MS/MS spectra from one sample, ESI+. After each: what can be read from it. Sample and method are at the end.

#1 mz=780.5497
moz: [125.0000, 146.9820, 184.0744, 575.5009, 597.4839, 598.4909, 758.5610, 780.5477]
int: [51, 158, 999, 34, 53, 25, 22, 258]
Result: Ion formula probably C42H80NNaO8P+. Likely class: Glycerophospholipids. Confidence 0.62. RT = 16.8 min

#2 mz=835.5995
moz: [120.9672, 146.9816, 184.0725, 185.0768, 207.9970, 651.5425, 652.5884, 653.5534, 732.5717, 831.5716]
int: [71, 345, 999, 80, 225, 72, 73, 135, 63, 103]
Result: Ion formula probably C48H85NO8P+. What was isolated is the M+1 isotope of that ion. Confidence 0.56. RT = 16.8 min

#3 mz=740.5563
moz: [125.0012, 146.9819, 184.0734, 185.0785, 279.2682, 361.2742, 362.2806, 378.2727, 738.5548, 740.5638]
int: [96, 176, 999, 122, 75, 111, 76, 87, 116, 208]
label: [null, null, null, null, "C19H35O+", "C23H37O3+", "C19H41NO3P+", null, null, "precursor"]
Result: Likely the lipid PC O-34:4 (C42H78NO7P, [M+H]+). This scan alone may not settle the call. Confidence 0.78. RT = 17.0 min

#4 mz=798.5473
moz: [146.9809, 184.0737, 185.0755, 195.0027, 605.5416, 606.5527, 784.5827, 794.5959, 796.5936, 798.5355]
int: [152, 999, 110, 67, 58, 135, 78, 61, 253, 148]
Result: Ion formula probably C40H81NO12P+. The call may need more than this one scan. Confidence 0.63. RT = 17.0 min

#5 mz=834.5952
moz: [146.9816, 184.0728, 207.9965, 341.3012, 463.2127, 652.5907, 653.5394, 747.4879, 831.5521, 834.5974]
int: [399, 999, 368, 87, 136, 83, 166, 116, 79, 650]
label: [null, null, null, null, "C24H34NO6P+•", null, null, null, null, "precursor"]
Result: Ion C48H85NO8P+, likely [M+H]+ of C48H84NO8P; structure open. This scan alone may not settle the call. Confidence 0.74. RT = 17.0 min

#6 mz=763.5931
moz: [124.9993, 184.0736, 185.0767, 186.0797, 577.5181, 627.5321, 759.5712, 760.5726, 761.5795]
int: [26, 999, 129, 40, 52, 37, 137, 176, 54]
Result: No formula scored well. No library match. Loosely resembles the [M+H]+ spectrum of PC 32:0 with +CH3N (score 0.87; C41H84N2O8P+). RT = 17.2 min

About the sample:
Source: Homo sapiens
Mass spectrometer: maXis
Study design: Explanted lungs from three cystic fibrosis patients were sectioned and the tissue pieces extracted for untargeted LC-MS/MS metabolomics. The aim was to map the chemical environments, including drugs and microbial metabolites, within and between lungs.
Sample metadata: extract: ethyl acetate:methanol:water 2:2:1; material: lung tissue; clinical group: cystic fibrosis
Title: Cystic Fibrosis Human lung tissue
